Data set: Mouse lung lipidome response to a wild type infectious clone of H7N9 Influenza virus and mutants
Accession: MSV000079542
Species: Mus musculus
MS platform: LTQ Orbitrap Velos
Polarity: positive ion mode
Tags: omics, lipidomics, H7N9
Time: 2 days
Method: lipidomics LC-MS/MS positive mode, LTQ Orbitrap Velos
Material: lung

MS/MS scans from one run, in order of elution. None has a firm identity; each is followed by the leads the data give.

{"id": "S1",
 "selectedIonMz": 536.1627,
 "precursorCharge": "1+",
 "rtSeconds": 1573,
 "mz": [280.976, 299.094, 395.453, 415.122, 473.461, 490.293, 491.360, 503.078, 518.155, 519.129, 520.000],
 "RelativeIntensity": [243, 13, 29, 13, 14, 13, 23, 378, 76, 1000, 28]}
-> Likely siloxane background ion. This scan alone may not settle the call. (p = 0.93)

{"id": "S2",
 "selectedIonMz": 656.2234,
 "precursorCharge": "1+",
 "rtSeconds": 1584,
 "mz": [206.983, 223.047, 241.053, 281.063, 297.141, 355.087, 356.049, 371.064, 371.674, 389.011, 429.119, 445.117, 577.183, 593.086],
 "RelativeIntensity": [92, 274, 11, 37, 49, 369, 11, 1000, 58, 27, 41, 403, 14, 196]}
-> Likely siloxane background ion. This scan alone may not settle the call. (p = 0.93)

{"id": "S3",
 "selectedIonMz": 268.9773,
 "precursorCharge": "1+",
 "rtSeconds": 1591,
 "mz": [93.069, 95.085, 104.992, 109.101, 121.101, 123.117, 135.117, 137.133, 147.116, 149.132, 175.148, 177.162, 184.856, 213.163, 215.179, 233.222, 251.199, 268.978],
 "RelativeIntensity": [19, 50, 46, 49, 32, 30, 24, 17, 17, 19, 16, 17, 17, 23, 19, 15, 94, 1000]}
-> Unassigned.

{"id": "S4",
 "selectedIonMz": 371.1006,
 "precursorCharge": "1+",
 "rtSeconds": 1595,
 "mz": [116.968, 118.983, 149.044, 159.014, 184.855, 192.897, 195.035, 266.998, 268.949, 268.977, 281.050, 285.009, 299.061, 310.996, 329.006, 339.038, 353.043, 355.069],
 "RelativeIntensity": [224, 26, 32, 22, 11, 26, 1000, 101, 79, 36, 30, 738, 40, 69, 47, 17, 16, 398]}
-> Likely siloxane background ion. (p = 0.95)

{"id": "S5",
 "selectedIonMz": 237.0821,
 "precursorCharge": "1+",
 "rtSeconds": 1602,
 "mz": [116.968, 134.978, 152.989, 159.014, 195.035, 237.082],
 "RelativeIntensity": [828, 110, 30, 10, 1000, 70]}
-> Probably not a sample metabolite as such: calcium adduct ion, CaC8H21O3S+. (p = 0.93)

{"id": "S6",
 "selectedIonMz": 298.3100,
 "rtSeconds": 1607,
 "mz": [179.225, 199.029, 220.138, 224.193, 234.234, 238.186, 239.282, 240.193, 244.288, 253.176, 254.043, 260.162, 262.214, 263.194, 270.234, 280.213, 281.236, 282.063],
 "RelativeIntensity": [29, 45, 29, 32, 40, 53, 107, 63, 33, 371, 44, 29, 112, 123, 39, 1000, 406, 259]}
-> Best ion formula, uncertain: C19H40NO+. This scan alone may not settle the call. Much of the strong signal is not assigned to this ion.

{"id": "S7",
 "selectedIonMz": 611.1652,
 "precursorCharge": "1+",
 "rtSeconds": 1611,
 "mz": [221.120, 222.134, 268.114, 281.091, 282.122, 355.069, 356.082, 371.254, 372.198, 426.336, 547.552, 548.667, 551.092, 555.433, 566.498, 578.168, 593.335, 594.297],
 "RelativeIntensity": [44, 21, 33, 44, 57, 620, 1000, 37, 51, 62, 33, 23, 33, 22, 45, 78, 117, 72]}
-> Likely siloxane background ion. This scan alone may not settle the call. (p = 0.93)

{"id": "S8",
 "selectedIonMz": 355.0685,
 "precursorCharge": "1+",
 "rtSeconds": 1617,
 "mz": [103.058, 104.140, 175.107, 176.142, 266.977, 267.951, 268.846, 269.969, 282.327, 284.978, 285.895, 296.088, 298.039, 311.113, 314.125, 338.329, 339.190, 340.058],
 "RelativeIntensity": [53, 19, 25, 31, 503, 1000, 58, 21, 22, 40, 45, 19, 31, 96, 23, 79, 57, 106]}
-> Likely siloxane background ion. This scan alone may not settle the call. (p = 0.93)

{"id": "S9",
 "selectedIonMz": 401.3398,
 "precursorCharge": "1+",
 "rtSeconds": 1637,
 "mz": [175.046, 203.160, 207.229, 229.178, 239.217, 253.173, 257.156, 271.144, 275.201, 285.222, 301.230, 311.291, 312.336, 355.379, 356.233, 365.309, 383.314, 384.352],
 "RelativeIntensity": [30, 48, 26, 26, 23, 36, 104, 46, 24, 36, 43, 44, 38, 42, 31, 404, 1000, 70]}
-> Best ion formula, uncertain: C27H45O2+. This scan alone may not settle the call. Much of the strong signal is not assigned to this ion.

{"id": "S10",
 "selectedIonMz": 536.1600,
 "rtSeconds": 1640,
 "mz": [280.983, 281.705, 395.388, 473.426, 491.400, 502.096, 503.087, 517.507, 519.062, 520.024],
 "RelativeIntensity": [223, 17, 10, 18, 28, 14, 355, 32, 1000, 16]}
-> Likely siloxane background ion. This scan alone may not settle the call. (p = 0.93)

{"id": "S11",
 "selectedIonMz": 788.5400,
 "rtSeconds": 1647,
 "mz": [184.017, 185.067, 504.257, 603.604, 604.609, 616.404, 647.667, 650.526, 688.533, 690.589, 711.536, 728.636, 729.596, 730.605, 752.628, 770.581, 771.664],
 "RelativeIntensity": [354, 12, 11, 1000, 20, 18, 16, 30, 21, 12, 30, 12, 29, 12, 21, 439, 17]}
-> Ion C42H79NO10P+, likely [M+NH4]+ of C42H75O10P; structure open. Likely class: Glycerophospholipids. (p = 0.71).
Peak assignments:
  603.604 C41H79O2+

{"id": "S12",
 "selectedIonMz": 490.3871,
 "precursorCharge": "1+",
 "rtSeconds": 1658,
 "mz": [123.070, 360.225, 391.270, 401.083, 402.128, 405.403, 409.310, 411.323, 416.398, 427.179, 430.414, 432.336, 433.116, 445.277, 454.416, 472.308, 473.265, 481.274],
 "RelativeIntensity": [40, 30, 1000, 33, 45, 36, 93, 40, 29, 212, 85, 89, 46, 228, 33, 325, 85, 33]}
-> Best ion formula, uncertain: C30H52NO4+. (p = 0.84).
Peak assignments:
  391.270 C23H37NO4+•
  409.310 C28H41O2+ (loss of C2H11NO2)
Candidates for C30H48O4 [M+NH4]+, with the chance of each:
  Hederagenin, CC1(C)CCC2(C(=O)O)CCC3(C)C(=CCC4C5(C)CCC(O)C(C)(CO)C5CCC43C)C2C1: 9%
  Maslinic acid, CC1(C)CCC2(C(=O)O)CCC3(C)C(=CCC4C5(C)CC(O)C(O)C(C)(C)C5CCC43C)C2C1: 3%
  Corosolic acid, CC1CCC2(C(=O)O)CCC3(C)C(=CCC4C5(C)CC(O)C(O)C(C)(C)C5CCC43C)C2C1C: 3%
  something else: 85%

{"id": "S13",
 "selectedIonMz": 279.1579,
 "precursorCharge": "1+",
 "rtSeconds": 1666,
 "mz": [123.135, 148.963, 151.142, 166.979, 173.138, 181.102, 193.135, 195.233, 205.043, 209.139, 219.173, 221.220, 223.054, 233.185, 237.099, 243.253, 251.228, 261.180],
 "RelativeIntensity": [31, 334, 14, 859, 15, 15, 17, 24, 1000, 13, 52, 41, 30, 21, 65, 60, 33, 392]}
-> Composition C16H23O4+; not identified further. This scan alone may not settle the call. Much of the strong signal is not assigned to this ion.

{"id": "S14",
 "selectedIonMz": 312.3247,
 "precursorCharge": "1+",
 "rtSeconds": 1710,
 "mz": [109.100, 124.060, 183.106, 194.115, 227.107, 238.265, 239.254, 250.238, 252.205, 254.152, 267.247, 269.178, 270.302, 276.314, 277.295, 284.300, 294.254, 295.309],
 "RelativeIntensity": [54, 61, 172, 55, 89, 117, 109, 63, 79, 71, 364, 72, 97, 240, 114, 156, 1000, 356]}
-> Best ion formula, uncertain: C20H42NO+. Much of the strong signal is not assigned to this ion.

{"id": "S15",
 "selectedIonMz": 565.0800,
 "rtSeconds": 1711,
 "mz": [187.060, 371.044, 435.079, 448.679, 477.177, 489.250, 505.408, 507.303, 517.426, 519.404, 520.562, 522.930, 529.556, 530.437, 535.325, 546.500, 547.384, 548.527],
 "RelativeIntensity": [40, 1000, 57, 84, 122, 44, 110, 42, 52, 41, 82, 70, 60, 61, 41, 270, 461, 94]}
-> Best ion formula, uncertain: C16H27N2O16P2+. This scan alone may not settle the call. (p = 0.81).
Peak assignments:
  187.060 C8H11O5+
Candidates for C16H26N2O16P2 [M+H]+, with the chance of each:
  dTDP-D-glucose, Cc1cn(C2CC(O)C(COP(=O)(O)OP(=O)(O)OC3OC(CO)C(O)C(O)C3O)O2)c(=O)[nH]c1=O: 28%
  TDP-rhamnose, Cc1cn(C2OC(COP(=O)(O)OP(=O)(O)OC3OC(C)C(O)C(O)C3O)C(O)C2O)c(=O)[nH]c1=O: 3%
  something else: 69%

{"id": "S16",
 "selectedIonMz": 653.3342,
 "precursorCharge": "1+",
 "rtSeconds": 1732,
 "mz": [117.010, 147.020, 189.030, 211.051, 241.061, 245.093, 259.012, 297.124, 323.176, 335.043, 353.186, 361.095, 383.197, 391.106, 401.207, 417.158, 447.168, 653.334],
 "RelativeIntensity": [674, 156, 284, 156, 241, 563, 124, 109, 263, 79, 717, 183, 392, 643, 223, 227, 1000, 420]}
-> Best ion formula, uncertain: C34H55O8P2+. (p = 0.57).
Peak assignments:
  147.020 C5H8O3P+
  189.030 C7H10O4P+
  211.051 C10H12O3P+
  241.061 C11H14O4P+
  245.093 C11H18O4P+
  259.012 C6H13O7P2+
  297.124 C15H22O4P+
  323.176 C18H28O3P+
  335.043 C12H17O7P2+
  353.186 C19H30O4P+
  361.095 C15H23O6P2+
  383.197 C20H32O5P+
  391.106 C16H25O7P2+
  417.158 C19H31O6P2+
  447.168 C20H33O7P2+
  653.334 precursor

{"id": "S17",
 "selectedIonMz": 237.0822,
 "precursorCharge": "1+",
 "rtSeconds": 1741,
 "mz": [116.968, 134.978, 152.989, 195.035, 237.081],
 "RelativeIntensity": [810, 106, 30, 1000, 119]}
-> Probably not a sample metabolite as such: calcium adduct ion, CaC8H21O3S+. (p = 0.93)

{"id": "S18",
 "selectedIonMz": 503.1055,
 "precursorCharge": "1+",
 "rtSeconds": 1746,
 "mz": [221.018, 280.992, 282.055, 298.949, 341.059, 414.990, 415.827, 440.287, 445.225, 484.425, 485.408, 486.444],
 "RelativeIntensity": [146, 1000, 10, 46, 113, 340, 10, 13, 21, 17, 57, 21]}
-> Likely siloxane background ion. This scan alone may not settle the call. (p = 0.93)

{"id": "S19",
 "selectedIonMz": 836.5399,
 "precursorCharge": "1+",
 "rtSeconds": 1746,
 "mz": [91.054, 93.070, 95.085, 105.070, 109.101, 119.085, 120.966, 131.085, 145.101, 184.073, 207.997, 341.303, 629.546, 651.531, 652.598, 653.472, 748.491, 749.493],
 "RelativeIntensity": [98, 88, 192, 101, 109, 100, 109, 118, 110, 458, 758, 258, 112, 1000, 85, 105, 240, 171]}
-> A weak lead: PS 40:6, C46H78NO10P, [M+H]+. (p = 0.67).
Peak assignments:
  91.054 C7H7+
  93.070 C7H9+
  95.085 C7H11+
  105.070 C8H9+
  109.101 C8H13+
  119.085 C9H11+
  131.085 C10H11+
  145.101 C11H13+
  184.073 C5H15NO4P+
  341.303 C21H41O3+
  629.546 C41H73O4+
  652.598 C44H78NO2+
  653.472 C34H70O9P+
  748.491 C42H71NO8P+ (loss of C4H8O2)

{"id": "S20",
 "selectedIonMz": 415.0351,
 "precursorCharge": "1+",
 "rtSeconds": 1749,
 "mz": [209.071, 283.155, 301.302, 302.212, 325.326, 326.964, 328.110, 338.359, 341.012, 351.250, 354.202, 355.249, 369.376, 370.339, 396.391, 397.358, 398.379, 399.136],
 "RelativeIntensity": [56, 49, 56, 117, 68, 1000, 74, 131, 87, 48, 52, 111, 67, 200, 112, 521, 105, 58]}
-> Likely inorganic or metal-containing ion. This scan alone may not settle the call. (p = 0.78)

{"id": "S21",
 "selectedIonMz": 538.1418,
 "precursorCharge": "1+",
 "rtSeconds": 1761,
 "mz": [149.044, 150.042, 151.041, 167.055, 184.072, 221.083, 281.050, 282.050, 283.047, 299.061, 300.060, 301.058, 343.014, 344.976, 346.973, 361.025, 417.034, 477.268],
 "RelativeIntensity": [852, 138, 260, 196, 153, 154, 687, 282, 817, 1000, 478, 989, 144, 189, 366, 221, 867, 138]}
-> Not annotated.

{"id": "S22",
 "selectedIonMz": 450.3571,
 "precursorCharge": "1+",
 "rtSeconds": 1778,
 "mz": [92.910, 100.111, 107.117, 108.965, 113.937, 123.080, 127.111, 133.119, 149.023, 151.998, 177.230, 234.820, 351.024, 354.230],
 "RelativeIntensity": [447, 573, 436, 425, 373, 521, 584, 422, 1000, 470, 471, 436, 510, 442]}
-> Best ion formula, uncertain: C27H48NO4+. This scan alone may not settle the call.

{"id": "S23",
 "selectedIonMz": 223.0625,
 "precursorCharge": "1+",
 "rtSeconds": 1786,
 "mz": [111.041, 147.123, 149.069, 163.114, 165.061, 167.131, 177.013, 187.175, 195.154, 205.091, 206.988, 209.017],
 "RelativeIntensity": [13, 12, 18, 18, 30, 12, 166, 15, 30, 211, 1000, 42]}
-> Likely siloxane background ion. This scan alone may not settle the call. (p = 0.93)

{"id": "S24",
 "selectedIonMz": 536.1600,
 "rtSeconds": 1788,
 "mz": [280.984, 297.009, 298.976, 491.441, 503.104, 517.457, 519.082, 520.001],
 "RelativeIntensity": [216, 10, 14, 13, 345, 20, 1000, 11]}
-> Likely siloxane background ion. This scan alone may not settle the call. (p = 0.93)

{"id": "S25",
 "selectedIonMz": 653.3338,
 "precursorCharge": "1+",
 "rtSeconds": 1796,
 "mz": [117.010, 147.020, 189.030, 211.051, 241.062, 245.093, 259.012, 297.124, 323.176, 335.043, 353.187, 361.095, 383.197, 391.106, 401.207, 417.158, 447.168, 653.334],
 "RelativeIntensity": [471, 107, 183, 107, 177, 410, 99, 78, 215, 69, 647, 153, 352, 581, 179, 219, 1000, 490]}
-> Best ion formula, uncertain: C34H55O8P2+. (p = 0.57).
Peak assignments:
  147.020 C5H8O3P+
  189.030 C7H10O4P+
  211.051 C10H12O3P+
  241.062 C11H14O4P+
  245.093 C11H18O4P+
  259.012 C6H13O7P2+
  297.124 C15H22O4P+
  323.176 C18H28O3P+
  335.043 C12H17O7P2+
  353.187 C19H30O4P+
  361.095 C15H23O6P2+
  383.197 C20H32O5P+
  391.106 C16H25O7P2+
  417.158 C19H31O6P2+
  447.168 C20H33O7P2+
  653.334 precursor
